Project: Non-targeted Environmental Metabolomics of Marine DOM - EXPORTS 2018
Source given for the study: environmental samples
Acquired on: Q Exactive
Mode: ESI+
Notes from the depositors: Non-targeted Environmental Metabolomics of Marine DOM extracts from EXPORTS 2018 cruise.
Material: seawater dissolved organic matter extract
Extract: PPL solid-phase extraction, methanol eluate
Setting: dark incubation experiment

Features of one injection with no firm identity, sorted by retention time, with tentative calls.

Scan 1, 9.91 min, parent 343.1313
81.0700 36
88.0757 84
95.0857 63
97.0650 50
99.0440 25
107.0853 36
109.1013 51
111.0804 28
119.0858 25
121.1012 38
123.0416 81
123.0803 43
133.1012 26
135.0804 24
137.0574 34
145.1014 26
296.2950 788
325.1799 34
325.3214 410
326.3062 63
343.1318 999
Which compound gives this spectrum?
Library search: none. No formula scored well. By mass alone: 109.1013 C8H13+, 97.0650 C6H9O+, 95.0857 C7H11+, 88.0757 C4H10NO+.

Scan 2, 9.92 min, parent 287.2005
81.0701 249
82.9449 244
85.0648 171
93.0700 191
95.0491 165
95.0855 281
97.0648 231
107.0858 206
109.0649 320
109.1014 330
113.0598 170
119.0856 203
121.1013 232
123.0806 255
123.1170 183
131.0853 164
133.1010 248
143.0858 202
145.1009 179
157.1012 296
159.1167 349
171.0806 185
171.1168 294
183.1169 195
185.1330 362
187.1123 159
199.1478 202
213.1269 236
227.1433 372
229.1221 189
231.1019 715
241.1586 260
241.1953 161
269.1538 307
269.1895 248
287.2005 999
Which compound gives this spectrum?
Ion formula C19H27O2+; adduct and structure open. A better scan would help confirm this. Confidence 0.96.
Fragment ions: 287.2005 C19H27O2+ precursor | 269.1895 C19H25O+ (H2O lost) | 241.1953 C18H25+ (CH2O2 lost) | 241.1586 C17H21O+ (C2H6O lost) | 229.1221 C15H17O2+ (C4H10 lost) | 227.1433 C16H19O+ (C3H8O lost) | 213.1269 C15H17O+ (C4H10O lost) | 199.1478 C15H19+ (C4H8O2 lost) | 187.1123 C13H15O+ | 185.1330 C14H17+ | 183.1169 C14H15+ | 171.1168 C13H15+ | 171.0806 C12H11O+ | 159.1167 C12H15+ | 157.1012 C12H13+ | 145.1009 C11H13+ | 143.0858 C11H11+ | 133.1010 C10H13+ | 131.0853 C10H11+ | 123.1170 C9H15+ | 121.1013 C9H13+ | 119.0856 C9H11+ | 113.0598 C6H9O2+ | 109.1014 C8H13+ | 109.0649 C7H9O+ | 107.0858 C8H11+ | 97.0648 C6H9O+ | 95.0855 C7H11+ | 95.0491 C6H7O+ | 93.0700 C7H9+ | 85.0648 C5H9O+ | 81.0701 C6H9+

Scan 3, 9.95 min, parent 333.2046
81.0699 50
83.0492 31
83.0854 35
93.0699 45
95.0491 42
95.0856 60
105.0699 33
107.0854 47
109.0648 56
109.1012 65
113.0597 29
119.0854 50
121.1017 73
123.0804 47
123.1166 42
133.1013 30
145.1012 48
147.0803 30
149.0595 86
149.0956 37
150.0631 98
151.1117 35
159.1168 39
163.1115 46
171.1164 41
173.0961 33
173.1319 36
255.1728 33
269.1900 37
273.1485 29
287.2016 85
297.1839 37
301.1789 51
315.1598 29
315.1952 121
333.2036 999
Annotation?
Ion C18H30NaO4+, likely [M+Na]+ of C18H30O4; structure open. This ion alone may not settle the call. Confidence 0.77.
Fragment ions: 333.2036 C18H30NaO4+ precursor | 255.1728 C16H24NaO+ (C2H6O3 lost) | 173.1319 C13H17+ | 173.0961 C12H13O+ | 171.1164 C13H15+ | 163.1115 C11H15O+ | 159.1168 C12H15+ | 151.1117 C10H15O+ | 149.0956 C10H13O+ | 149.0595 C9H9O2+ | 147.0803 C10H11O+ | 145.1012 C11H13+ | 133.1013 C10H13+ | 123.1166 C9H15+ | 121.1017 C9H13+ | 119.0854 C9H11+ | 113.0597 C6H9O2+ | 109.1012 C8H13+ | 109.0648 C7H9O+ | 107.0854 C8H11+ | 105.0699 C8H9+ | 95.0856 C7H11+ | 95.0491 C6H7O+ | 93.0699 C7H9+ | 83.0854 C6H11+ | 83.0492 C5H7O+ | 81.0699 C6H9+

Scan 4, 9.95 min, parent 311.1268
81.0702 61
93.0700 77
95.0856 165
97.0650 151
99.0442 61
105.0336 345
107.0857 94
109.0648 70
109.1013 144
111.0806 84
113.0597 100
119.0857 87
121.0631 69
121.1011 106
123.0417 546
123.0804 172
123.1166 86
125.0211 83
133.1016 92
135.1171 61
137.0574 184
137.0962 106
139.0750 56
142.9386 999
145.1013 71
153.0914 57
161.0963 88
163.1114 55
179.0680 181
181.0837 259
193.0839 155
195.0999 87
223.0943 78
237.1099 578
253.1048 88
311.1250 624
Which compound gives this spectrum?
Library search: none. No formula scored well. By mass alone: 163.1114 C11H15O+, 153.0914 C9H13O2+, 145.1013 C11H13+, 137.0962 C9H13O+, 135.1171 C10H15+, 133.1016 C10H13+, 123.1166 C9H15+, 121.1011 C9H13+, 119.0857 C9H11+, 113.0597 C6H9O2+, 111.0806 C7H11O+, 109.1013 C8H13+, 109.0648 C7H9O+, 107.0857 C8H11+, 99.0442 C5H7O2+, 97.0650 C6H9O+, 95.0856 C7H11+, 93.0700 C7H9+, 81.0702 C6H9+.

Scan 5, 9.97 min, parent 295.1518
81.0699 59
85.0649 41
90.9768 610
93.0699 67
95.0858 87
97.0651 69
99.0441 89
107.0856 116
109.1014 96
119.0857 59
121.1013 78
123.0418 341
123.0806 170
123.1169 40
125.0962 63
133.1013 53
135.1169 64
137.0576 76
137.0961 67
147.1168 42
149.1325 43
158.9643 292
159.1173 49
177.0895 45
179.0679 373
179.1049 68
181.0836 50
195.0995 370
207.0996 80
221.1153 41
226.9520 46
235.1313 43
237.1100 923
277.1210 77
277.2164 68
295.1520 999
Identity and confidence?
Best ion formula, uncertain: C14H24NaO5+. Confidence 0.58.
Fragment ions: 295.1520 C14H24NaO5+ precursor | 237.1100 C11H18NaO4+ (C3H6O lost) | 235.1313 C12H20NaO3+ (C2H4O2 lost) | 221.1153 C11H18NaO3+ (C3H6O2 lost) | 207.0996 C10H16NaO3+ (C4H8O2 lost) | 195.0995 C9H16NaO3+ | 181.0836 C8H14NaO3+ | 179.1049 C9H16NaO2+ | 179.0679 C8H12NaO3+ | 177.0895 C9H14NaO2+ | 159.1173 C12H15+ | 149.1325 C11H17+ | 147.1168 C11H15+ | 137.0961 C9H13O+ | 137.0576 C6H10NaO2+ | 135.1169 C10H15+ | 133.1013 C10H13+ | 125.0962 C8H13O+ | 123.1169 C9H15+ | 123.0418 C5H8NaO2+ | 121.1013 C9H13+ | 119.0857 C9H11+ | 109.1014 C8H13+ | 107.0856 C8H11+ | 99.0441 C5H7O2+ | 97.0651 C6H9O+ | 95.0858 C7H11+ | 93.0699 C7H9+ | 85.0649 C5H9O+ | 81.0699 C6H9+

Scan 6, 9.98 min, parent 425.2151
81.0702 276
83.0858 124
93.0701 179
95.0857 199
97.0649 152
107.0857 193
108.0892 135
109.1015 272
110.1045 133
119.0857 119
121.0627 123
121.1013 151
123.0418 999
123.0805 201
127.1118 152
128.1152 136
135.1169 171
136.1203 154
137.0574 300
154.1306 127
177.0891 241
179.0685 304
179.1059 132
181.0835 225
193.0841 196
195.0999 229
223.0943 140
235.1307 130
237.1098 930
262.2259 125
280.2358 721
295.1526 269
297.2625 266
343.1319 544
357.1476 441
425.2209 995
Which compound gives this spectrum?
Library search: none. No formula scored well. By mass alone: 135.1169 C10H15+, 127.1118 C8H15O+, 121.1013 C9H13+, 119.0857 C9H11+, 109.1015 C8H13+, 107.0857 C8H11+, 97.0649 C6H9O+, 95.0857 C7H11+, 93.0701 C7H9+, 83.0858 C6H11+, 81.0702 C6H9+.

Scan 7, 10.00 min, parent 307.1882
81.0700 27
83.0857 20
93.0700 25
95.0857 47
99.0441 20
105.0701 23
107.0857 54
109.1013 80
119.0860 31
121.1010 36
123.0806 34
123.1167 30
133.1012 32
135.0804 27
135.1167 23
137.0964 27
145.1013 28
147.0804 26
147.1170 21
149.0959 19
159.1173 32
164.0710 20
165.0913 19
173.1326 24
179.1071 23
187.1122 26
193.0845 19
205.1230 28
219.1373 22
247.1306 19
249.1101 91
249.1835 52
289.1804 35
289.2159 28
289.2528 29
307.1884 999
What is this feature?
Ion C16H28NaO4+, likely [M+Na]+ of C16H28O4; structure open. A better scan would help confirm this. Confidence 0.80.
Fragment ions: 307.1884 C16H28NaO4+ precursor | 249.1835 C14H26NaO2+ (C2H2O2 lost) | 249.1101 C12H18NaO4+ (C4H10 lost) | 247.1306 C13H20NaO3+ (C3H8O lost) | 219.1373 C14H19O2+ (C2H9NaO2 lost) | 205.1230 C13H17O2+ | 193.0845 C9H14NaO3+ | 187.1122 C13H15O+ | 179.1071 C11H15O2+ | 173.1326 C13H17+ | 165.0913 C10H13O2+ | 159.1173 C12H15+ | 149.0959 C10H13O+ | 147.1170 C11H15+ | 147.0804 C10H11O+ | 145.1013 C11H13+ | 137.0964 C9H13O+ | 135.1167 C10H15+ | 135.0804 C9H11O+ | 133.1012 C10H13+ | 123.1167 C9H15+ | 121.1010 C9H13+ | 119.0860 C9H11+ | 109.1013 C8H13+ | 107.0857 C8H11+ | 105.0701 C8H9+ | 99.0441 C5H7O2+ | 95.0857 C7H11+ | 93.0700 C7H9+ | 83.0857 C6H11+ | 81.0700 C6H9+

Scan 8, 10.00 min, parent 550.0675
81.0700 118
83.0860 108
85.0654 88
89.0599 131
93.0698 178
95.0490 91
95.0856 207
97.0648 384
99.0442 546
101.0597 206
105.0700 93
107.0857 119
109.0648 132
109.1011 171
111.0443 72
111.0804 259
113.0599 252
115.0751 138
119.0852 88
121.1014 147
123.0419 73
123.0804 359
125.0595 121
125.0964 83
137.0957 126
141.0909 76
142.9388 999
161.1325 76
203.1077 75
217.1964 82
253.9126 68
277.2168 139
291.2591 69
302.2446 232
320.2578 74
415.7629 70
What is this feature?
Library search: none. No formula scored well. By mass alone: 161.1325 C12H17+, 141.0909 C8H13O2+, 137.0957 C9H13O+, 125.0964 C8H13O+, 125.0595 C7H9O2+, 121.1014 C9H13+, 119.0852 C9H11+, 115.0751 C6H11O2+, 113.0599 C6H9O2+, 111.0804 C7H11O+, 111.0443 C6H7O2+, 109.1011 C8H13+, 109.0648 C7H9O+, 107.0857 C8H11+, 105.0700 C8H9+, 101.0597 C5H9O2+, 99.0442 C5H7O2+, 97.0648 C6H9O+, 95.0856 C7H11+, 95.0490 C6H7O+, 93.0698 C7H9+, 89.0599 C4H9O2+, 83.0860 C6H11+, 81.0700 C6H9+.

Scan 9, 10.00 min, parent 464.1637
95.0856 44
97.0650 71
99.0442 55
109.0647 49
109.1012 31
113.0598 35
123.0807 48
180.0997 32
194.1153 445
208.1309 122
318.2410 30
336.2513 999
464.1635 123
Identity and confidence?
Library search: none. No formula scored well. By mass alone: 99.0442 C5H7O2+, 97.0650 C6H9O+.

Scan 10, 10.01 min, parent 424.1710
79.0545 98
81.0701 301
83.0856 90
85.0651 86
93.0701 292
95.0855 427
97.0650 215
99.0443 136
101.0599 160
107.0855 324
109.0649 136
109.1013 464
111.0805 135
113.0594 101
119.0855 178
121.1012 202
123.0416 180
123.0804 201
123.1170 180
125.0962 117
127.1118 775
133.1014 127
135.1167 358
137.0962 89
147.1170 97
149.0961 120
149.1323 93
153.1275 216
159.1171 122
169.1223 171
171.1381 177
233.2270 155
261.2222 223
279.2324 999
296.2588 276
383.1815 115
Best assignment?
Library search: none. No formula scored well. By mass alone: 171.1381 C10H19O2+, 169.1223 C10H17O2+, 159.1171 C12H15+, 153.1275 C10H17O+, 149.1323 C11H17+, 149.0961 C10H13O+, 147.1170 C11H15+, 137.0962 C9H13O+, 135.1167 C10H15+, 133.1014 C10H13+, 127.1118 C8H15O+, 125.0962 C8H13O+, 123.1170 C9H15+, 121.1012 C9H13+, 119.0855 C9H11+, 113.0594 C6H9O2+, 111.0805 C7H11O+, 109.1013 C8H13+, 109.0649 C7H9O+, 107.0855 C8H11+, 101.0599 C5H9O2+, 99.0443 C5H7O2+, 97.0650 C6H9O+, 95.0855 C7H11+, 93.0701 C7H9+, 85.0651 C5H9O+, 83.0856 C6H11+, 81.0701 C6H9+, 79.0545 C6H7+.

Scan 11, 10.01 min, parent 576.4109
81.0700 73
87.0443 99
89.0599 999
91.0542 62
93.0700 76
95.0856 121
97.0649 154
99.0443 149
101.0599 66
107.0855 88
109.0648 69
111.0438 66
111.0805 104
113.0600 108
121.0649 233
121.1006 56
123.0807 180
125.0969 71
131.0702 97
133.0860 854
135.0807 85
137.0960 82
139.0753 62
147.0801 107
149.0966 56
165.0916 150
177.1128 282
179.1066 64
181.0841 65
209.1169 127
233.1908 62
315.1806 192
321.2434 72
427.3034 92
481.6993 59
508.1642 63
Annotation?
[M+NH4]+ of C30H54O9; a weak lead is CCCCCCCCc1ccc(OCCOCCOCCOCCOCCOCCOCCOCCO)cc1 or something close to it. Confidence 0.51.
Fragment ions: 315.1806 C16H27O6+ | 233.1908 C16H25O+ | 209.1169 C12H17O3+ | 179.1066 C11H15O2+ | 177.1128 C8H17O4+ | 165.0916 C10H13O2+ | 149.0966 C10H13O+ | 147.0801 C10H11O+ | 139.0753 C8H11O2+ | 137.0960 C9H13O+ | 135.0807 C9H11O+ | 133.0860 C6H13O3+ | 131.0702 C6H11O3+ | 125.0969 C8H13O+ | 121.1006 C9H13+ | 121.0649 C8H9O+ | 113.0600 C6H9O2+ | 111.0805 C7H11O+ | 111.0438 C6H7O2+ | 109.0648 C7H9O+ | 107.0855 C8H11+ | 101.0599 C5H9O2+ | 99.0443 C5H7O2+ | 97.0649 C6H9O+ | 95.0856 C7H11+ | 93.0700 C7H9+ | 91.0542 C7H7+ | 89.0599 C4H9O2+ | 87.0443 C4H7O2+ | 81.0700 C6H9+
Possible structures for C30H54O9 [M+NH4]+ (probability): Anapoe-X-114, CC(C)(C)CC(C)(C)c1ccc(OCCOCCOCCOCCOCCOCCOCCOCCO)cc1: 0.13 | CCCCCCCCc1ccc(OCCOCCOCCOCCOCCOCCOCCOCCO)cc1: 0.09 | none of these: 0.78

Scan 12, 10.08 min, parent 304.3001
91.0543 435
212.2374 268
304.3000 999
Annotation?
Benzododecinium, CCCCCCCCCCCC[N+](C)(C)Cc1ccccc1 or a close isomer (C21H38N, [M]+). Likely class: Benzene and substituted derivatives. Confidence 0.97.
Fragment ions: 304.3000 C21H38N+ precursor | 212.2374 C14H30N+ (C7H8 lost) | 91.0543 C7H7+
Possible structures for C21H38N [M]+ (probability): Benzododecinium, CCCCCCCCCCCC[N+](C)(C)Cc1ccccc1: 0.97 | none of these: 0.03

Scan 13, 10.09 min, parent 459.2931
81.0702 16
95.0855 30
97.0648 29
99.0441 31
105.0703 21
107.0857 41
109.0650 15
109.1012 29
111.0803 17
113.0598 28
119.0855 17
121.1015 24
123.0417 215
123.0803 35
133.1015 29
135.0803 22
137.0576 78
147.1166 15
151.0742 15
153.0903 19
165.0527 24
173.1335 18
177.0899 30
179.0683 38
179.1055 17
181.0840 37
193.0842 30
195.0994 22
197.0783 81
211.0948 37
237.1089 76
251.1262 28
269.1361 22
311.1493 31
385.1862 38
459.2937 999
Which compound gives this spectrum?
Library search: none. No formula scored well. By mass alone: 147.1166 C11H15+, 135.0803 C9H11O+, 133.1015 C10H13+, 121.1015 C9H13+, 119.0855 C9H11+, 113.0598 C6H9O2+, 111.0803 C7H11O+, 109.1012 C8H13+, 109.0650 C7H9O+, 107.0857 C8H11+, 105.0703 C8H9+, 99.0441 C5H7O2+, 97.0648 C6H9O+, 95.0855 C7H11+, 81.0702 C6H9+.

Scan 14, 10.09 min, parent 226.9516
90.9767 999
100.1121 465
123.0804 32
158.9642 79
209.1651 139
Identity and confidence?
Reads as salt cluster ion (C3H3O6Na4+). Confidence 0.97.

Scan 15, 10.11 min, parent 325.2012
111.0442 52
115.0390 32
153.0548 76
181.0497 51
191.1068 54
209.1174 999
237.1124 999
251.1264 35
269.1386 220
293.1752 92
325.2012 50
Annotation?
Ion C18H29O5+, likely [M+H]+ of C18H28O5; structure open. Confidence 0.84.
Fragment ions: 325.2012 C18H29O5+ precursor | 293.1752 C17H25O4+ (CH4O lost) | 269.1386 C14H21O5+ (C4H8 lost) | 237.1124 C13H17O4+ (C5H12O lost) | 209.1174 C12H17O3+ | 191.1068 C12H15O2+ | 181.0497 C9H9O4+ | 153.0548 C8H9O3+ | 111.0442 C6H7O2+
